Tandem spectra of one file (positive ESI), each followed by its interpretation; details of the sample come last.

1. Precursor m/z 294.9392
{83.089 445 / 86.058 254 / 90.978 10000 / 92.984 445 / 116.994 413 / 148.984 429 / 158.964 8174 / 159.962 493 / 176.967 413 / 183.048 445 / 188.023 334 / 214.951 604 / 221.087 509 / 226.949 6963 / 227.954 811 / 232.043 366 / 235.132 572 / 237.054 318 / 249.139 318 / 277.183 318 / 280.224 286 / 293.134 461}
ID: Likely salt cluster ion: C4O4F6Na3+. Observed at 593 s.

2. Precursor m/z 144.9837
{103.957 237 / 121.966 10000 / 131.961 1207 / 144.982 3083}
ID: Ion formula probably C5H2N2NaS+. A better scan would help confirm this. Much of the strong signal is not assigned to this ion. Observed at 592 s.

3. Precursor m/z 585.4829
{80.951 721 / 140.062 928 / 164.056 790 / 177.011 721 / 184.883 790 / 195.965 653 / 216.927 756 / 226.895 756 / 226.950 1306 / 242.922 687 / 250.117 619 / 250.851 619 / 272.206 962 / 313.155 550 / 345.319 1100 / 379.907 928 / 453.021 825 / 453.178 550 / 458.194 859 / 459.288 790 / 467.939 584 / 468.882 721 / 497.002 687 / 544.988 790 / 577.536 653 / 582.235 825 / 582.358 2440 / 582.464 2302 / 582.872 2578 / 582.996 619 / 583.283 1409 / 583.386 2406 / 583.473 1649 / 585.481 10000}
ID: Ion formula probably C36H66NaO4+. A better scan would help confirm this. Observed at 603 s.

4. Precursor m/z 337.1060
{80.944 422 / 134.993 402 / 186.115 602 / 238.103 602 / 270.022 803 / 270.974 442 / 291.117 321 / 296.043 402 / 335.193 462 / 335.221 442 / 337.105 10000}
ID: Ion formula probably C18H18NaO5+. A better scan would help confirm this. Observed at 591 s.

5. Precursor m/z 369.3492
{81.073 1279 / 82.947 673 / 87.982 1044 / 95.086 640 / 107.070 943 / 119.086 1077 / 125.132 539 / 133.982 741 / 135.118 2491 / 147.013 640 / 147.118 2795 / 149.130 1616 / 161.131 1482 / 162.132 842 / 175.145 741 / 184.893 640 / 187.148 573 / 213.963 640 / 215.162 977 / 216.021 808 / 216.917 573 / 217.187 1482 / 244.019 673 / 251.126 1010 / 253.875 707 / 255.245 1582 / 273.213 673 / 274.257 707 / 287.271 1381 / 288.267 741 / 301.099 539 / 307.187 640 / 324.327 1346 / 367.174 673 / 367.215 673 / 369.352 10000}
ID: Ion formula probably C27H45+. The call may need more than this one scan. Observed at 598 s.

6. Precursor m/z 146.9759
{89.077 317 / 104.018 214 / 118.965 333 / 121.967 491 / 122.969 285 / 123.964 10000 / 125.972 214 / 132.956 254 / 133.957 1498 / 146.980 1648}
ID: Reads as inorganic or metal-containing ion. Observed at 590 s.

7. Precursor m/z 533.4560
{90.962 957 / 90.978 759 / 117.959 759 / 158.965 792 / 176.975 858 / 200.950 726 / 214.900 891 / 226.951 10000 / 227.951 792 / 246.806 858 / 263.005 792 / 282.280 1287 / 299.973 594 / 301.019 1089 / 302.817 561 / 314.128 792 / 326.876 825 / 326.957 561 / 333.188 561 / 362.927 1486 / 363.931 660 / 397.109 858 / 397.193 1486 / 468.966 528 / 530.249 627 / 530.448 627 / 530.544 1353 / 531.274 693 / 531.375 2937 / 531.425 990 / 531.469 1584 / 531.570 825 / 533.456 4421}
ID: Composition C32H62NaO4+; not identified further. Another ion of the same compound would help confirm this. Much of the strong signal is not assigned to this ion. Observed at 598 s.

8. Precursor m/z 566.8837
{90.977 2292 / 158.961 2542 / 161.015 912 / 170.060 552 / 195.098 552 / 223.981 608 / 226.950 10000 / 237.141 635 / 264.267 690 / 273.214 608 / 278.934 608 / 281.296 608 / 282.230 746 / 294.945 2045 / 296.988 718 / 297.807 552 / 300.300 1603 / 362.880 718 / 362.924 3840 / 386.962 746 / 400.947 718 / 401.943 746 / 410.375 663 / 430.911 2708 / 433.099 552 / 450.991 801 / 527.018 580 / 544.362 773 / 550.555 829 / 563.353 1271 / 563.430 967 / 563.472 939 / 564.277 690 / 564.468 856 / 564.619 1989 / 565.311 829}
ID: Reads as inorganic or metal-containing ion. A better scan would help confirm this. Observed at 615 s.

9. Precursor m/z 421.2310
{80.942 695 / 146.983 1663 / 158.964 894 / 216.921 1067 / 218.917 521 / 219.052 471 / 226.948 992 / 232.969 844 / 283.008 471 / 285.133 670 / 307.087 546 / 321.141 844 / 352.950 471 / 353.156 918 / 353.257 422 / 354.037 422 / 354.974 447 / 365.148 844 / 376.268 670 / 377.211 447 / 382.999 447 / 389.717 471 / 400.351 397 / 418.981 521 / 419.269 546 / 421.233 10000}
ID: Tentatively Tri(butoxyethyl)phosphate, CCCCOCCOP(=O)(OCCOCCCC)OCCOCCCC (C18H39O7P, [M+Na]+). Observed at 603 s.

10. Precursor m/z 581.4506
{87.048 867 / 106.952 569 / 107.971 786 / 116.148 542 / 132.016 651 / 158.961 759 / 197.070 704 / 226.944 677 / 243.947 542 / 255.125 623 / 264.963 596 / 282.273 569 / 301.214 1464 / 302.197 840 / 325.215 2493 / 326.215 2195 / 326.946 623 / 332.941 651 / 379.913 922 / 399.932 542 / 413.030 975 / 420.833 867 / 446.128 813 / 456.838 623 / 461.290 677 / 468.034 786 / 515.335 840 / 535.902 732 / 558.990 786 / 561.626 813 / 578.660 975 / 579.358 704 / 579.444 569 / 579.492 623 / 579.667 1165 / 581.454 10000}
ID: Ion formula probably C36H62NaO4+. A better scan would help confirm this. Observed at 608 s.

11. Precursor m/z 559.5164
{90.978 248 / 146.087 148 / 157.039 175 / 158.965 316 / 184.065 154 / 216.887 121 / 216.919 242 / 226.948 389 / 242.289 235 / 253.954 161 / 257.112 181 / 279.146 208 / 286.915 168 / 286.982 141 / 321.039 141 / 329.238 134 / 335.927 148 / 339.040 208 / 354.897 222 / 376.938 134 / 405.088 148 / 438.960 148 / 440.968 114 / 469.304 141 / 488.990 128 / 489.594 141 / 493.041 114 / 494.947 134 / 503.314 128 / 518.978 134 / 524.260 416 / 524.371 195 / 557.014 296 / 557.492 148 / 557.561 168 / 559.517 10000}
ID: Ion formula probably C34H68N2NaO2+. Another ion of the same compound would help confirm this. Observed at 619 s.

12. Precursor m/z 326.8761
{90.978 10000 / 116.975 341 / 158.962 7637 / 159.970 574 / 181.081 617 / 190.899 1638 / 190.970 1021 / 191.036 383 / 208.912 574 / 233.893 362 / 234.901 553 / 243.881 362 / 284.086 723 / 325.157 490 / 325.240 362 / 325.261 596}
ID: Likely salt cluster ion: C2H6O6Cl2Na4K+. Observed at 607 s.

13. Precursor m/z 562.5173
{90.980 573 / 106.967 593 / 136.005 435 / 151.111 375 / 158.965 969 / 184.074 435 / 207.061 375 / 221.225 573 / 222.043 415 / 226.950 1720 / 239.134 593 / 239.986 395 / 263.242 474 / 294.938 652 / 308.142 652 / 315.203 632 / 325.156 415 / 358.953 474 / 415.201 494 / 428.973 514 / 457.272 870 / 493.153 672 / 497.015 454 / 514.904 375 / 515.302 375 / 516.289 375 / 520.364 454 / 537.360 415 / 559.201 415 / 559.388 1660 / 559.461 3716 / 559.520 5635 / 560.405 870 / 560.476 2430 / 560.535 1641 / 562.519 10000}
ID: Ion formula probably C36H68NO3+. A better scan would help confirm this. Much of the strong signal is not assigned to this ion. Observed at 602 s.

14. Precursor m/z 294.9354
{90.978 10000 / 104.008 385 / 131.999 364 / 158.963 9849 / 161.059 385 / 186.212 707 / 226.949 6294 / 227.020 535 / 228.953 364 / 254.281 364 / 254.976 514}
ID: Reads as inorganic or metal-containing ion. Observed at 590 s.

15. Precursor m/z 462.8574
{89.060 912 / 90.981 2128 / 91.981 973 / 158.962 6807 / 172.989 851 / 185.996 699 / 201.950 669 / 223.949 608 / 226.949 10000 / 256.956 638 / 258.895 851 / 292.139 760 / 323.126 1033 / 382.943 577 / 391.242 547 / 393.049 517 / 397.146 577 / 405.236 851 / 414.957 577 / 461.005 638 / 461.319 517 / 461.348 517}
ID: Reads as inorganic or metal-containing ion. Observed at 611 s.

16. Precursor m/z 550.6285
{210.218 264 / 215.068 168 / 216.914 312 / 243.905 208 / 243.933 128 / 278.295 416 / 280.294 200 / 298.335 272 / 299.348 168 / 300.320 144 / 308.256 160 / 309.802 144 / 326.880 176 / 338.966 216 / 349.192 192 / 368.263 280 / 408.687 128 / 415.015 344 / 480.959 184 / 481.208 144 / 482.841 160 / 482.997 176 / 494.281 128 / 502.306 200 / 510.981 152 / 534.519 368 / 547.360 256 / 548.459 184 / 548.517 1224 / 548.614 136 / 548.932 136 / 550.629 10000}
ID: Ion formula probably C38H80N+. Observed at 598 s.

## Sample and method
Species: Homo sapiens
Acquired on: impact
Sample: material: feces; method: C18 reverse phase, ESI positive, Maxis Impact HD; clinical group: healthy; extract: ethanol-water (9:1); time: day 0
Dataset: Malawi Legume Study
Keywords: Stool, metabolomics
Repository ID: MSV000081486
